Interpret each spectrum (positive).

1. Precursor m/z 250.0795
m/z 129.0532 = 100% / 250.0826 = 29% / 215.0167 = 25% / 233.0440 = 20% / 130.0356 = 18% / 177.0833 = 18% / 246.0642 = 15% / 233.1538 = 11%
Candidate ion formulas, none certain: C11H12N3O4+ (53% of fragment height). RT = 208 s

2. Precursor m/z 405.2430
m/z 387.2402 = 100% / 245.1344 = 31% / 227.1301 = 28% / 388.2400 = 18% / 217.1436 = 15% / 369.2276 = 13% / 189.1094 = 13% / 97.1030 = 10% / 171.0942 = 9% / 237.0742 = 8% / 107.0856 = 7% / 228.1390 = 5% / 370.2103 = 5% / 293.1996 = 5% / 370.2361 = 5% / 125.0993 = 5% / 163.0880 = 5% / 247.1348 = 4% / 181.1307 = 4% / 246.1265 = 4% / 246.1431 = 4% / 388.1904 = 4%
Best ion formula, uncertain: C20H37O8+. RT = 250 s.
Peak formulas, by exact mass: 97.1030 C7H13+; 107.0856 C8H11+; 217.1436 C11H21O4+; 227.1301 C12H19O4+; 369.2276 C20H33O6+ (loss of 2 H2O); 387.2402 C20H35O7+ (loss of H2O)

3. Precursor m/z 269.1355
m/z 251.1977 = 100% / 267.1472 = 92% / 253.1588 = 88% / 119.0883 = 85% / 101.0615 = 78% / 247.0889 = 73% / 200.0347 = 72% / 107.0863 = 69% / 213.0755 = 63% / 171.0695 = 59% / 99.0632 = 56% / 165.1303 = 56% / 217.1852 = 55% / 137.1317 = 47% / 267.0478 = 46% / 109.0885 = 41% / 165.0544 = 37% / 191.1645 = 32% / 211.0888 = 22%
Neutral losses: C4H8 to 213.0755. Fragments with one fitting formula: 107.0863 C8H11+, 101.0615 C5H9O2+. RT = 321 s

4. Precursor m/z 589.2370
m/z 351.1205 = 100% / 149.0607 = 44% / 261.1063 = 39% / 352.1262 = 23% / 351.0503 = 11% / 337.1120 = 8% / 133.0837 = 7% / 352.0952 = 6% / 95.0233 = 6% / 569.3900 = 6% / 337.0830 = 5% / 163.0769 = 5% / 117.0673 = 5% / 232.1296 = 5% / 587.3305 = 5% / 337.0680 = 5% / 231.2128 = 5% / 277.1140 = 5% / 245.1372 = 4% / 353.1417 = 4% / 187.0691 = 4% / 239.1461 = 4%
Candidate ion formulas, none certain: C28H37N4O8S+ (93% of fragment height). RT = 345 s

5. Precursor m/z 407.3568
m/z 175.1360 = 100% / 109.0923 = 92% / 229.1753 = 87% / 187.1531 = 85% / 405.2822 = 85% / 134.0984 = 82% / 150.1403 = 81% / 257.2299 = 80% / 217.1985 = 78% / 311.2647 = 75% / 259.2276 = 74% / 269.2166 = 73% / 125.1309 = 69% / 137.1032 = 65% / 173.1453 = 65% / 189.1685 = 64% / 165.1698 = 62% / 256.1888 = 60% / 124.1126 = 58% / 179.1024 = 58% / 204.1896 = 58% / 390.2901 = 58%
Fragments with one fitting formula: 125.1309 C9H17+, 124.1126 C8H14N+. RT = 494 s

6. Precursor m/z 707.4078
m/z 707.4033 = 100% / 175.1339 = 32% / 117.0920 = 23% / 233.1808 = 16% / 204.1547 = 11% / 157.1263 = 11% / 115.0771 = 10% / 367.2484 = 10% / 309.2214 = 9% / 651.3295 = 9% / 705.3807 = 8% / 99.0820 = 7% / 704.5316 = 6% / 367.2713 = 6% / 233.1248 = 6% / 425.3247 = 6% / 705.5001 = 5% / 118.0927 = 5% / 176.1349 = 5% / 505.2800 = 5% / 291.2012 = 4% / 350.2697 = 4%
Fragments with one fitting formula: 115.0771 C6H11O2+, 99.0820 C6H11O+. RT = 499 s

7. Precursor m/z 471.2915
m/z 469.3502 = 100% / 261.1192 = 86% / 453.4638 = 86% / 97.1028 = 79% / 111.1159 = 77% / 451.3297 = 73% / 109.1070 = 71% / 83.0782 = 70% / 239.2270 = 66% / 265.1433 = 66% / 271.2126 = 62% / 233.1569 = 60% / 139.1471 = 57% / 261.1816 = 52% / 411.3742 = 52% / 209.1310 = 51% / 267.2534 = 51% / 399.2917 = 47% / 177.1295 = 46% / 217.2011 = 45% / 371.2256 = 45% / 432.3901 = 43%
Fragments with one fitting formula: 139.1471 C10H19+, 111.1159 C8H15+, 97.1028 C7H13+. RT = 521 s

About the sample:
Organism: Homo sapiens
Mass spectrometer: maXis
Extract: 80% methanol
Method: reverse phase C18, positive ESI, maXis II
Clinical group: deceased
Material: skin swab
Treatment: decomposition of donor body outdoors
Title: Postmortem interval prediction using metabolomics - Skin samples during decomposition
